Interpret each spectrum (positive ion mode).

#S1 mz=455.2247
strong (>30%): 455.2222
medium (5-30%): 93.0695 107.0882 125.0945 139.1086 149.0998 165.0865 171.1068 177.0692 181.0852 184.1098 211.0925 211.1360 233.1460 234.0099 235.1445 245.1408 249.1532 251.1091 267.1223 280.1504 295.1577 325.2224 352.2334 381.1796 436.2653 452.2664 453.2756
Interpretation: Best ion formula, uncertain: C21H36NaO9+. A better scan would help confirm this. Elutes at 259 s.

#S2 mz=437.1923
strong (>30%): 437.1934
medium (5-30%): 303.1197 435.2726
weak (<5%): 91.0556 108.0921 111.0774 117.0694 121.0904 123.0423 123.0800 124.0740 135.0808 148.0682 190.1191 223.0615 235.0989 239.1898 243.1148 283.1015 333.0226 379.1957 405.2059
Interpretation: Best ion formula, uncertain: C24H30NaO6+. A better scan would help confirm this. Elutes at 310 s.

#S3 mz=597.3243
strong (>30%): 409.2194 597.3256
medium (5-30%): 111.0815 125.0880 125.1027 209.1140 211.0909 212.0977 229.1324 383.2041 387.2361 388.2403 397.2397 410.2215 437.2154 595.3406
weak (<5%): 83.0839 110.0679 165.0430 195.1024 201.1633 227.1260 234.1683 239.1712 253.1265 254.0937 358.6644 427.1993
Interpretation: The ion is C29H50NaO11+. A better scan would help confirm this. Elutes at 308 s.

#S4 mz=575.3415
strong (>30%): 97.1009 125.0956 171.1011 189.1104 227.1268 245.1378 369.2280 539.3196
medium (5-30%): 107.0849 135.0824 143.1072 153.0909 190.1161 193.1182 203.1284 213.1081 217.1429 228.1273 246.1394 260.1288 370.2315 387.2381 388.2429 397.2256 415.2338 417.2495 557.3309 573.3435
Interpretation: Best ion formula, uncertain: C29H51O11+. Elutes at 308 s.
Peaks:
- 97.1009: C7H13+
- 107.0849: C8H11+
- 125.0956: C8H13O+
- 143.1072: C8H15O2+
- 153.0909: C9H13O2+
- 171.1011: C9H15O3+
- 203.1284: C10H19O4+
- 217.1429: C11H21O4+
- 227.1268: C12H19O4+
- 245.1378: C12H21O5+
- 369.2280: C20H33O6+
- 387.2381: C20H35O7+
- 415.2338: C21H35O8+
- 417.2495: C21H37O8+
- 539.3196: C29H47O9+
- 557.3309: C29H49O10+

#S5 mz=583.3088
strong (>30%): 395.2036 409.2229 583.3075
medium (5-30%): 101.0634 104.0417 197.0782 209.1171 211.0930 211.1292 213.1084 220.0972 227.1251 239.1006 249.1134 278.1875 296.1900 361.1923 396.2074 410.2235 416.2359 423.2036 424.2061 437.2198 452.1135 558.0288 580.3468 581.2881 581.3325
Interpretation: The ion is C28H48NaO11+. A better scan would help confirm this. Elutes at 297 s.

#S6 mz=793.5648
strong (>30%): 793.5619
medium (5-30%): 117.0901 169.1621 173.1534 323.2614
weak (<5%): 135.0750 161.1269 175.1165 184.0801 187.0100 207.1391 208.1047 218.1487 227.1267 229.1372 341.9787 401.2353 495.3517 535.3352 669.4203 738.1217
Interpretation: Best ion formula, uncertain: C40H82NaO13+. Another ion of the same compound would help confirm this. Elutes at 434 s.

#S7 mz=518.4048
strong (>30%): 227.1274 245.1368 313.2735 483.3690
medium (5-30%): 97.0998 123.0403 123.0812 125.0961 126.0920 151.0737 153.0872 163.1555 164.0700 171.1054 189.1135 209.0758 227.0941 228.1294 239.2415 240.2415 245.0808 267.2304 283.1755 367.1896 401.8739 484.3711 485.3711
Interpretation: Best ion formula, uncertain: C28H56NO7+. Elutes at 464 s.
Peaks:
- 123.0812: C8H11O+
- 125.0961: C8H13O+
- 164.0700: C9H10NO2+
- 171.1054: C12H13N+•
- 189.1135: C9H17O4+
- 227.1274: C12H19O4+
- 267.2304: C17H31O2+
- 283.1755: C12H27O7+
- 313.2735: C19H37O3+
- 483.3690: C28H51O6+

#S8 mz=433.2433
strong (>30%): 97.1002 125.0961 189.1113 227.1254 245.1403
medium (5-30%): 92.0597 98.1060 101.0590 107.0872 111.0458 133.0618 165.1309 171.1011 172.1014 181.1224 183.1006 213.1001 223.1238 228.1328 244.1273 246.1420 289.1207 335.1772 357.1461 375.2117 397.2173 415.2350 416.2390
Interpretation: Best ion formula, uncertain: C21H37O9+. Elutes at 259 s.

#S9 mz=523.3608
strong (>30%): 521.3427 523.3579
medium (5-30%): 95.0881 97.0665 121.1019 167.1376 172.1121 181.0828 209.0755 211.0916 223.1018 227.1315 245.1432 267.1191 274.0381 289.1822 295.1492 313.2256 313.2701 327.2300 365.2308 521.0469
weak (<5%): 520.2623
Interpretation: Best ion formula, uncertain: C28H52NaO7+. A better scan would help confirm this. Elutes at 462 s.

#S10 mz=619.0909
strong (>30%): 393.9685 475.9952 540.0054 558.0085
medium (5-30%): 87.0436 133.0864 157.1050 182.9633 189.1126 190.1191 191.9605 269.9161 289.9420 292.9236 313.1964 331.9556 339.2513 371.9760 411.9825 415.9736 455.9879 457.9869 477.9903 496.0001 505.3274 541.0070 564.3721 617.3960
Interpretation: By mass alone: 133.0864 C6H13O3+, 87.0436 C4H7O2+. Elutes at 442 s.

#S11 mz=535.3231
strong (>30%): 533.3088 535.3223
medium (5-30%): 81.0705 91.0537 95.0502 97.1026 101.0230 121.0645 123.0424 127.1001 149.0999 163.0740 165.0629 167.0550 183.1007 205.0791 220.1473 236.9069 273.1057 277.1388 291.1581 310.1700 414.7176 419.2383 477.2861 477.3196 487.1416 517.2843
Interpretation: By mass alone: 101.0230 C4H5O3+, 95.0502 C6H7O+, 91.0537 C7H7+, 81.0705 C6H9+. Elutes at 261 s.

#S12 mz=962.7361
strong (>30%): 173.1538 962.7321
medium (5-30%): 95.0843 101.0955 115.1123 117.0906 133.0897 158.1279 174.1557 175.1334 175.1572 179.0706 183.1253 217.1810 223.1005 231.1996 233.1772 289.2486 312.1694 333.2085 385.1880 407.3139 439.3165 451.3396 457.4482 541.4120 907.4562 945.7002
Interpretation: By mass alone: 158.1279 C7H16N3O+, 115.1123 C7H15O+. Elutes at 469 s.

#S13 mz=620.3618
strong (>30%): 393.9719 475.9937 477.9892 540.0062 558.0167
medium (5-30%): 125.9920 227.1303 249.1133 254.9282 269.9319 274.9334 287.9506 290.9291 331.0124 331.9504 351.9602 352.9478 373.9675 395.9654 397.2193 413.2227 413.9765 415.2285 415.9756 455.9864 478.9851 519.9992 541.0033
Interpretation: The ion is C30H54NO12+. A better scan would help confirm this. Much of the strong signal is not assigned to this ion. Elutes at 318 s.

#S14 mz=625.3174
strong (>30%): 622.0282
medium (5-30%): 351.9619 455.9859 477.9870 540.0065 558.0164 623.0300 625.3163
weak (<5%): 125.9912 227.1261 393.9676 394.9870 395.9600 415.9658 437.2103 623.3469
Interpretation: Best ion formula, uncertain: C30H50NaO12+. A better scan would help confirm this. Much of the strong signal is not assigned to this ion. Elutes at 327 s.

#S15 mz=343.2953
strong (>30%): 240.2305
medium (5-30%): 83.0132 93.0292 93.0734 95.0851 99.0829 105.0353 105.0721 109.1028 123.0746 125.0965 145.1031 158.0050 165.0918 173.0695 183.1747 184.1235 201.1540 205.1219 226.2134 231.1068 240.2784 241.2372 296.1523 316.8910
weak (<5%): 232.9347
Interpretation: The ion is C19H39N2O3+. Elutes at 289 s.

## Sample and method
Species: Homo sapiens
Acquired on: maXis
Preparation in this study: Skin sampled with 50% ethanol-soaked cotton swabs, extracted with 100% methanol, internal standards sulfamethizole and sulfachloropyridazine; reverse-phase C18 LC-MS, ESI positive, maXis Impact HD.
Time: clinic visit
Clinical group: transplant recipients, chronic illness
Material: face skin swab
Treatment: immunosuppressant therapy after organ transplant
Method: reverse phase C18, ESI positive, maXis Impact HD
Side: Right
Extract: methanol 100%
Study: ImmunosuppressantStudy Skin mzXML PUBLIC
